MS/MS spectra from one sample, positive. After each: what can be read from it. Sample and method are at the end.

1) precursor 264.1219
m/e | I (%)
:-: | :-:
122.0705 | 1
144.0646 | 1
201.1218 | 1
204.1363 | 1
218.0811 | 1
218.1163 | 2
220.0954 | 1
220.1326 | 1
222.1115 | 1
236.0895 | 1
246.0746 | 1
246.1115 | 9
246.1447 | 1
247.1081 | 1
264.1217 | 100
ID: Precursor loses H2O to 246.1115, CH2O2 to 218.1163. Likely formula C14H17NO4 ([M+H]+, ion C14H18NO4+). Confidence 0.70. Retention time: 1.2 min.

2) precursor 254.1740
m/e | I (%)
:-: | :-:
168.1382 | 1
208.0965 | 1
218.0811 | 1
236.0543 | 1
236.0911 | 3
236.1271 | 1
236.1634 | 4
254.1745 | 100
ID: Precursor loses H2O to 236.1634. Low-mass fragments fit 168.1382 C10H18NO+. Formula: undetermined. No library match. Retention time: 1.2 min.

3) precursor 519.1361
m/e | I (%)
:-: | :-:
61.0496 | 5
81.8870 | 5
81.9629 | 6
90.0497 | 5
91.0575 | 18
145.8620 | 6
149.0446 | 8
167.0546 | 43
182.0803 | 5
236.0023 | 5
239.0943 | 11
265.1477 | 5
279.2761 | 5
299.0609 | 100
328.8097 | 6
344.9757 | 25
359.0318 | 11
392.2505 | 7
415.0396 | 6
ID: Likely siloxane background ion. Confidence 0.95. Retention time: 0.3 min.

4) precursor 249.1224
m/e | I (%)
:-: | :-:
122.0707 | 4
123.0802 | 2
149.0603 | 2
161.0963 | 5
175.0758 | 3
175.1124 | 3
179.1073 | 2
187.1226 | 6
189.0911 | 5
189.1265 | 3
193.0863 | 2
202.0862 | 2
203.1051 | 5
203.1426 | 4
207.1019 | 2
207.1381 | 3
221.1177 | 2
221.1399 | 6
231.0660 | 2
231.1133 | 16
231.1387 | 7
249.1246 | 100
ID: Precursor loses H2O to 231.1133. Low-mass fragments fit 123.0802 C8H11O+. Formula: undetermined. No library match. Retention time: 0.8 min.

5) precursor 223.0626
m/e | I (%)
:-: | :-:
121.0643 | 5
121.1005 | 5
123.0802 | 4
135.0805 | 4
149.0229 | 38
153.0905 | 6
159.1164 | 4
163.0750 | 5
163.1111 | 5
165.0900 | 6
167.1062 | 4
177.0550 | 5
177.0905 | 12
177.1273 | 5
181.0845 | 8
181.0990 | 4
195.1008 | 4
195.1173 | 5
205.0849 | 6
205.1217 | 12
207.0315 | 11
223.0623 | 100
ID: Reads as calcium adduct ion (CaC10H15O3+). Confidence 0.53. Retention time: 0.3 min.

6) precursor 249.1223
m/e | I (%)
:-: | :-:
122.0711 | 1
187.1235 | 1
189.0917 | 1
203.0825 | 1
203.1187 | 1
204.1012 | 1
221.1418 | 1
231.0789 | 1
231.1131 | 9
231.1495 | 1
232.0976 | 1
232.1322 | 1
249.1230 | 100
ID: Precursor loses H2O to 231.1131. Ion formula C13H17N2O3+; adduct and structure open. This scan alone may not settle the call. Retention time: 1.3 min.

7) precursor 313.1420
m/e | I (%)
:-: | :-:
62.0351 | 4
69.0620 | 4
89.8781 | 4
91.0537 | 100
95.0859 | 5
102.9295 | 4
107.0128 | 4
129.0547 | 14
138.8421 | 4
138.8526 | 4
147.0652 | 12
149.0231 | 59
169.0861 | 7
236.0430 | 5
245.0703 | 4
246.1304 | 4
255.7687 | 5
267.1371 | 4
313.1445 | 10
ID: [M+H]+ of C19H20O4; a weak lead is Benzyl butyl phthalate, CCCCOC(=O)c1ccccc1C(=O)OCc1ccccc1 or something close to it. Likely class: Benzene and substituted derivatives. Confidence 0.53. Retention time: 0.4 min.
Ranked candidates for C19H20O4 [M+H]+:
- Benzyl butyl phthalate, CCCCOC(=O)c1ccccc1C(=O)OCc1ccccc1: 53%
- not listed: 47%

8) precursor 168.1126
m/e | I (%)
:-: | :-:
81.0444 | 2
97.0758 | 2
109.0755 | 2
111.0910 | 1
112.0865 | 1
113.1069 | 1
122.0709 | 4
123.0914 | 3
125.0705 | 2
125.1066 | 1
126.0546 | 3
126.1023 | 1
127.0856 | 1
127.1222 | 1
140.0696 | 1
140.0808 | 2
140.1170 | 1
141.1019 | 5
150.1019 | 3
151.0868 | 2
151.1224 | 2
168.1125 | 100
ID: Precursor loses H2O to 150.1019, HCN to 141.1019, CH3NO to 123.0914, C2H6O to 122.0709. Peaks explained: 151.0868 C8H11N2O+, 150.1019 C8H12N3+, 141.1019 C7H13N2O+, 140.0808 C6H10N3O+, 123.0914 C7H11N2+, 122.0709 C6H8N3+. Tentative composition C8H14N3O+. Confidence 0.60. Retention time: 0.5 min.

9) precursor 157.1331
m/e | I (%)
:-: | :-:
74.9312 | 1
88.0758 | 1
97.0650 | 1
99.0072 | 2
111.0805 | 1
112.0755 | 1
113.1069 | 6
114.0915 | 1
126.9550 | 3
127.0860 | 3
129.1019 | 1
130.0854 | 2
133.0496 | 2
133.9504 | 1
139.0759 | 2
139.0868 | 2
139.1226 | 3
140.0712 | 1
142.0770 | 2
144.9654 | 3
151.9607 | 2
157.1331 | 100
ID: Precursor loses H2O to 139.1226, C2H4 to 129.1019, C2H7N to 112.0755. Tentative composition C8H17N2O+. The call may need more than this one scan. Retention time: 0.5 min.

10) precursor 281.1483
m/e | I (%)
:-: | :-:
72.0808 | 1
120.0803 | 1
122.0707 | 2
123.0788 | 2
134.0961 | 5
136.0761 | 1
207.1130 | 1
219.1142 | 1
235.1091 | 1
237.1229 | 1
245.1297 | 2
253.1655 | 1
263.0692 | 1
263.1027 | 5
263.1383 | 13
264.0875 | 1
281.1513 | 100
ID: Precursor loses H2O to 263.1383. Low-mass fragments fit 134.0961 C9H12N+, 122.0707 C6H8N3+, 120.0803 C8H10N+. Formula: undetermined. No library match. Retention time: 1.1 min.

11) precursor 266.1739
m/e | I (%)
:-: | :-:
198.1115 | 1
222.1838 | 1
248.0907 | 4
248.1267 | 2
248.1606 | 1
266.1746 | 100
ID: Precursor loses CO2 to 222.1838, C5H8 to 198.1115. Likely formula C15H23NO3 ([M+H]+, ion C15H24NO3+). Retention time: 1.3 min.

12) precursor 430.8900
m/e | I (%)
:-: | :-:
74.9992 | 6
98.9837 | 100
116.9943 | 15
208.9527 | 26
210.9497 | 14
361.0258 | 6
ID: Likely inorganic or metal-containing ion. Confidence 0.80. Retention time: 0.5 min.

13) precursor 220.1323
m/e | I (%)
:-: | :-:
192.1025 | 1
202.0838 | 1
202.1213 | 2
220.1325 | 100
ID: Precursor loses H2O to 202.1213, C2H4 to 192.1025. Likely formula C13H17NO2 ([M+H]+, ion C13H18NO2+). Confidence 0.72. Retention time: 0.8 min.

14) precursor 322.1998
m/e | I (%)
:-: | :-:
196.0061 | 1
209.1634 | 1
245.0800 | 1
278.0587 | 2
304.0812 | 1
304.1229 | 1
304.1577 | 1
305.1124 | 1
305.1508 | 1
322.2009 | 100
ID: Tentative composition C18H28NO4+. This scan alone may not settle the call. Retention time: 1.2 min.

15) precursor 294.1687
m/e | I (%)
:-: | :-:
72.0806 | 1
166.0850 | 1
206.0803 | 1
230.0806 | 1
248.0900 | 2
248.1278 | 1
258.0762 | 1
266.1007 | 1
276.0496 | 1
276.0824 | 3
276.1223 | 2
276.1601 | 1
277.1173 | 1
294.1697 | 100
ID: Precursor loses C2H6O to 248.1278. Tentative composition C16H24NO4+. The call may need more than this one scan. Retention time: 1.3 min.

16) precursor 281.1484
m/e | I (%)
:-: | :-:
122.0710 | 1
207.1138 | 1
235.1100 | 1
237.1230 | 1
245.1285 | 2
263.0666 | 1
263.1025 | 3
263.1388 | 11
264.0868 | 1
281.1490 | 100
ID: Precursor loses H2O to 263.1388, 2 H2O to 245.1285. Tentative composition C14H21N2O4+. Another ion of the same compound would help confirm this. Confidence 0.90. Retention time: 1.3 min.

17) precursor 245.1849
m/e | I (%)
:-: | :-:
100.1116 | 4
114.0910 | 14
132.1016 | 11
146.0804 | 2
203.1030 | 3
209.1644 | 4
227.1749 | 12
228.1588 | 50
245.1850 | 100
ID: Precursor loses NH3 to 228.1588, H2O to 227.1749. [M+H]+ of C12H24N2O3, probably N-(6-aminohexanoyl)-6-aminohexanoic acid, NCCCCCC(=O)NCCCCCC(=O)O. Likely class: Fatty Acyls. Confidence 0.72. Retention time: 1.1 min.
Ranked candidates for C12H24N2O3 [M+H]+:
- N-(6-aminohexanoyl)-6-aminohexanoic acid, NCCCCCC(=O)NCCCCCC(=O)O: 72%
- not listed: 28%

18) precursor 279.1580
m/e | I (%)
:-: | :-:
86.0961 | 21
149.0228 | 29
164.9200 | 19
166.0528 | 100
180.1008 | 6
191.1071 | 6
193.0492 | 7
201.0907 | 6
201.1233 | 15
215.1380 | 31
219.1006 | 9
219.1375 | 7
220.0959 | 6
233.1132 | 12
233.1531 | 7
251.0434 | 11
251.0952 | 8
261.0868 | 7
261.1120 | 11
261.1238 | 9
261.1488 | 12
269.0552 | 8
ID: Precursor loses H2O to 261.1488. Low-mass fragments fit 86.0961 C5H12N+. Formula: undetermined. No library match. Retention time: 0.9 min.

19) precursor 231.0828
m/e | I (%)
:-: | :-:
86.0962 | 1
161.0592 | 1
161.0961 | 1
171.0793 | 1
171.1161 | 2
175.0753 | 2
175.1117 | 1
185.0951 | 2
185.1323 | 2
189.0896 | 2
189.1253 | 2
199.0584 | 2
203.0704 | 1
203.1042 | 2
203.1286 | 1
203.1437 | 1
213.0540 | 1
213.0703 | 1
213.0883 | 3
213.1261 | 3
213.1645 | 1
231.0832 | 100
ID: Low-mass fragments fit 171.1161 C13H15+. Formula: undetermined. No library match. Retention time: 1.0 min.

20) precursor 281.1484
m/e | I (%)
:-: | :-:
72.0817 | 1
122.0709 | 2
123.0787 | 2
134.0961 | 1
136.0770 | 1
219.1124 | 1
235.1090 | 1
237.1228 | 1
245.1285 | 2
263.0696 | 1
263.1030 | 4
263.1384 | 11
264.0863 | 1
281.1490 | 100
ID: Precursor loses H2O to 263.1384, 2 H2O to 245.1285. Tentative composition C14H21N2O4+. Confidence 0.52. Retention time: 1.1 min.

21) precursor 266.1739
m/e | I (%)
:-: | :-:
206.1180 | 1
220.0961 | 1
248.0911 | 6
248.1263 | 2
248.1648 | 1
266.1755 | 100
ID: Tentative composition C15H24NO3+. Retention time: 1.1 min.

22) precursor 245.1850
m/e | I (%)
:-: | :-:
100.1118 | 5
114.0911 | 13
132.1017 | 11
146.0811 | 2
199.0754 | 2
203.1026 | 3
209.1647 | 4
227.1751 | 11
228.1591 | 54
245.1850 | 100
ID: Precursor loses NH3 to 228.1591, H2O to 227.1751. [M+H]+ of C12H24N2O3, probably N-(6-aminohexanoyl)-6-aminohexanoic acid, NCCCCCC(=O)NCCCCCC(=O)O. Likely class: Fatty Acyls. Confidence 0.71. Retention time: 1.1 min.
Ranked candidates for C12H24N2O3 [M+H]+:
- N-(6-aminohexanoyl)-6-aminohexanoic acid, NCCCCCC(=O)NCCCCCC(=O)O: 71%
- not listed: 29%

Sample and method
Source given for the study: environmental samples
Acquired on: LTQ Orbitrap Elite
Study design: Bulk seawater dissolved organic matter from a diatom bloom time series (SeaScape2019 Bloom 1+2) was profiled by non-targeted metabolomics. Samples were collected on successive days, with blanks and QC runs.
Extract: solid phase extraction, PPL 200 mg
Material: bulk seawater dissolved organic matter
Data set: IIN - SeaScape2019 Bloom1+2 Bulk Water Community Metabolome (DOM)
Tags: Exometabolome, DOM, non-targeted Metabolomics, Ocean Community Metabolome
